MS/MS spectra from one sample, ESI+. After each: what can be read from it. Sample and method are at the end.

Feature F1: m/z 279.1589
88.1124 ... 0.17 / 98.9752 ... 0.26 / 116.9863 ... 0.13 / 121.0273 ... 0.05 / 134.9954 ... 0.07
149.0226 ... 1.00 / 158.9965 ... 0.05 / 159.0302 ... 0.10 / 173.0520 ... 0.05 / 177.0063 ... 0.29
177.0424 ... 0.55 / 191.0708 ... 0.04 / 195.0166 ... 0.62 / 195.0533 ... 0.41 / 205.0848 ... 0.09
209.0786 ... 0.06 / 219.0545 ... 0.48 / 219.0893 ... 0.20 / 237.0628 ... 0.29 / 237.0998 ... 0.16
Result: Ion C16H23O4+, likely [M+H]+ of C16H22O4; structure open. Some main peaks are unassigned, so the spectrum may be mixed. Retention time: 11.5 min.

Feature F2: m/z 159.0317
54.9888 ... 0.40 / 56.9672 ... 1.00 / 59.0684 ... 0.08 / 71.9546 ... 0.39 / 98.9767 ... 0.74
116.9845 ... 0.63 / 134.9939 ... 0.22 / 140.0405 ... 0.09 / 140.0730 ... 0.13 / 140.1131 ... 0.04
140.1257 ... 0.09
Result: Reads as inorganic or metal-containing ion. Retention time: 18.0 min.

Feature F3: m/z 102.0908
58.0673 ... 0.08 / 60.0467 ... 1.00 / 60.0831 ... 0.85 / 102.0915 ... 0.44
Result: Tentative composition C5H12NO+. Retention time: 16.5 min.

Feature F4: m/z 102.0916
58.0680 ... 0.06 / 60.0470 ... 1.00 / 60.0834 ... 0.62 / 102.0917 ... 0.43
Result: Tentative composition C5H12NO+. Retention time: 11.9 min.

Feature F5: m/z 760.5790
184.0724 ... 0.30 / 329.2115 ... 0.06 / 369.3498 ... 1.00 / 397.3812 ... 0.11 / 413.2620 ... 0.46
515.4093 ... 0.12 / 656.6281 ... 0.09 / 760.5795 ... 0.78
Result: A weak lead: PC 34:1, C42H82NO8P, [M+H]+. Retention time: 11.2 min.
Annotated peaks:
m/z 760.5795 C42H83NO8P+ (precursor)
m/z 397.3812 C29H49+
m/z 369.3498 C27H45+
m/z 329.2115 C21H29O3+
m/z 184.0724 C5H15NO4P+

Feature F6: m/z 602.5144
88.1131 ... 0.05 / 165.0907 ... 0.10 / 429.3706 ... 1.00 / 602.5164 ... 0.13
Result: Small ions: 88.1131 C5H14N+. Ranked ion formulas (unconfirmed): C38H68NO4+ (88% of fragment height). Retention time: 11.3 min.

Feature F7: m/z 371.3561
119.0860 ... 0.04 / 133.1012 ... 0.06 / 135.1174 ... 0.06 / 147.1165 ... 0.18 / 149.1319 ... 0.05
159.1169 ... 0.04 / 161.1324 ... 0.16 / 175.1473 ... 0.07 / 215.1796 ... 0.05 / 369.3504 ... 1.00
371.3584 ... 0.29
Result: Tentative composition C27H45+. The selected precursor is its M+2 isotope peak. Retention time: 11.1 min.

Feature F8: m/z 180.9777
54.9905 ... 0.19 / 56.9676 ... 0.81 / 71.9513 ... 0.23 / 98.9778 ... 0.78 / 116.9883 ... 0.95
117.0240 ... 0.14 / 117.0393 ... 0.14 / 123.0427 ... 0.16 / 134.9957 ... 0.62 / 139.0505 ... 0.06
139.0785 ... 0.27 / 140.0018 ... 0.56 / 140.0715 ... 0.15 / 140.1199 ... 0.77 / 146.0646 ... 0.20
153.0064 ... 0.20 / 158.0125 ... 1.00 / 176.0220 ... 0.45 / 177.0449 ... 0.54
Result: Probably not a sample metabolite as such: calcium adduct ion, CaC4H6O4Na+. Retention time: 18.3 min.

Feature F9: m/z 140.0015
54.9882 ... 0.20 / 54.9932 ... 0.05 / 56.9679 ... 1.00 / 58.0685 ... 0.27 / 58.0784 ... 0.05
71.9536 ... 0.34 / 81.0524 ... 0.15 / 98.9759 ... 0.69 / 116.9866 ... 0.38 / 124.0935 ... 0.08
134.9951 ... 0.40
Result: Reads as inorganic or metal-containing ion. Retention time: 18.3 min.

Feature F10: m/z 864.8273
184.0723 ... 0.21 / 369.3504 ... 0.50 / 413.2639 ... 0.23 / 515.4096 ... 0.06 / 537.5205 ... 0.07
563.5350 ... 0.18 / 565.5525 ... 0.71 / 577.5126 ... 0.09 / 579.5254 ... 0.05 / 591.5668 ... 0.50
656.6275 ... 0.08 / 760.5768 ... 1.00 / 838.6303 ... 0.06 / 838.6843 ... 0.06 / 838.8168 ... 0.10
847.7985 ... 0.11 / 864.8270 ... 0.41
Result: The ion is C55H110NO5+. This scan alone may not settle the call. Retention time: 11.3 min.
Annotated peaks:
m/z 864.8270 C55H110NO5+ (precursor)
m/z 838.8168 C53H108NO5+ (C2H2 lost)
m/z 591.5668 C39H75O3+
m/z 565.5525 C37H73O3+
m/z 563.5350 C37H71O3+
m/z 537.5205 C35H69O3+
m/z 369.3504 C27H45+

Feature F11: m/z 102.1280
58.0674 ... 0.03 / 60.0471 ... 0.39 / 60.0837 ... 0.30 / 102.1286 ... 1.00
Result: Tentative composition C6H16N+. Retention time: 11.3 min.

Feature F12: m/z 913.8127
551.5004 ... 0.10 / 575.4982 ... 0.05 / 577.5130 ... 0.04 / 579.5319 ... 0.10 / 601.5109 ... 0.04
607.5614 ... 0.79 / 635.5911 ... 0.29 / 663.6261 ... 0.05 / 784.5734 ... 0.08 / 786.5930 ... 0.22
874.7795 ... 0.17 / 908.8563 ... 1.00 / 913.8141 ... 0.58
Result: The ion is C57H110NaO6+. Retention time: 11.3 min.

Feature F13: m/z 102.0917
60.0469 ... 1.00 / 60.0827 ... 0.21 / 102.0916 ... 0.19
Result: Tentative composition C5H12NO+. Some main peaks are unassigned, so the spectrum may be mixed. Retention time: 18.1 min.

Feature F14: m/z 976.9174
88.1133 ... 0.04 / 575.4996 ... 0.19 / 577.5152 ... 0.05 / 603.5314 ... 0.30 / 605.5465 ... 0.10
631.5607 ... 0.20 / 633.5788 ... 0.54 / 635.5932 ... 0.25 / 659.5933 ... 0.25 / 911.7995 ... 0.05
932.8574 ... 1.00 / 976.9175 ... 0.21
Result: Tentative composition C62H122NO6+. This scan alone may not settle the call. Retention time: 11.1 min.
Annotated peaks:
m/z 976.9175 C62H122NO6+ (precursor)
m/z 932.8574 C59H114NO6+ (C3H8 lost)
m/z 635.5932 C41H79O4+
m/z 633.5788 C41H77O4+
m/z 605.5465 C39H73O4+
m/z 577.5152 C37H69O4+

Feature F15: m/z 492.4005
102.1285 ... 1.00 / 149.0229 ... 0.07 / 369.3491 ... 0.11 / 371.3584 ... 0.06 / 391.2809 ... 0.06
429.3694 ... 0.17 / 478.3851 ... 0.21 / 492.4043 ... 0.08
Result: Ranked ion formulas (unconfirmed): C30H54NO4+ (84% of fragment height). If right, neutral C30H53NO4, [M+H]+. If C30H54NO4+: peaks explained: 478.3851 C29H52NO4+, 429.3694 C29H49O2+, 391.2809 C24H39O4+, 369.3491 C27H45+, 149.0229 C8H5O3+, 102.1285 C6H16N+. Retention time: 11.1 min.

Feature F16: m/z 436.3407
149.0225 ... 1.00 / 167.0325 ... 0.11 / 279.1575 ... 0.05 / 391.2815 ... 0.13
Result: Ion C26H46NO4+, likely [M+NH4]+ of C26H42O4; structure open. Likely class: Benzene and substituted derivatives. This scan alone may not settle the call. Retention time: 11.3 min.
Annotated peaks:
m/z 391.2815 C24H39O4+ (C2H7N lost)
m/z 279.1575 C16H23O4+ (C10H23N lost)
m/z 167.0325 C8H7O4+
m/z 149.0225 C8H5O3+

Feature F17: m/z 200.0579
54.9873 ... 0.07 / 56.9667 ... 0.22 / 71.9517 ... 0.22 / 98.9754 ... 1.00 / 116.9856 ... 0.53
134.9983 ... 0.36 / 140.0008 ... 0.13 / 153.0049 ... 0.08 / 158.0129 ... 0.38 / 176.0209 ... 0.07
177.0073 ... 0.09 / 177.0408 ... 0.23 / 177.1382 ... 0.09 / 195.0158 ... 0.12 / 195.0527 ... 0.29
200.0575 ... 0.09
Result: Probably not a sample metabolite as such: calcium adduct ion, CaC7H14NO3+. Retention time: 18.0 min.

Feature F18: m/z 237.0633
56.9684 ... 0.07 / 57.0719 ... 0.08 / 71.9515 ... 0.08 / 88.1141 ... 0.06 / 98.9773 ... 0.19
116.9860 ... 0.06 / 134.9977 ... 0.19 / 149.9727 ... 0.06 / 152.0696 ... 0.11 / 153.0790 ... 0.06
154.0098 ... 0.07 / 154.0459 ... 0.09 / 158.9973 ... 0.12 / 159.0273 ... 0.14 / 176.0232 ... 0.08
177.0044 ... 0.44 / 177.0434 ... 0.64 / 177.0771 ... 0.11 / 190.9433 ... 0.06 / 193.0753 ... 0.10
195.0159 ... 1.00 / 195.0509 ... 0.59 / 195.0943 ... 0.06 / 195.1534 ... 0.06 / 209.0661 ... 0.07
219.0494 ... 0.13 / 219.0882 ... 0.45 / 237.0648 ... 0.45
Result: Reads as metal adduct ion. Retention time: 18.1 min.

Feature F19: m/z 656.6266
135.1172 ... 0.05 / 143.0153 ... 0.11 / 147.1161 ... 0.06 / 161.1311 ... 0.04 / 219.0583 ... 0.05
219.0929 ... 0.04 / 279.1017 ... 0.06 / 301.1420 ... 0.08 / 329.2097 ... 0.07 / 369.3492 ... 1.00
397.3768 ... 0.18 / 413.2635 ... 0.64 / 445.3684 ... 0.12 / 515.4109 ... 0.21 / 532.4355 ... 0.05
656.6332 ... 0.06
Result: [M+NH4]+ of C44H78O2; probably CCCCCCCCCCCCCCCCC(=O)OC1CCC2(C)C(=CCC3C2CCC2(C)C(C(C)CCCC(C)C)CCC32)C1 or a near isomer. Some main peaks are unassigned, so the spectrum may be mixed. Retention time: 11.2 min.

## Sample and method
This injection: run type: pooled QC
Title: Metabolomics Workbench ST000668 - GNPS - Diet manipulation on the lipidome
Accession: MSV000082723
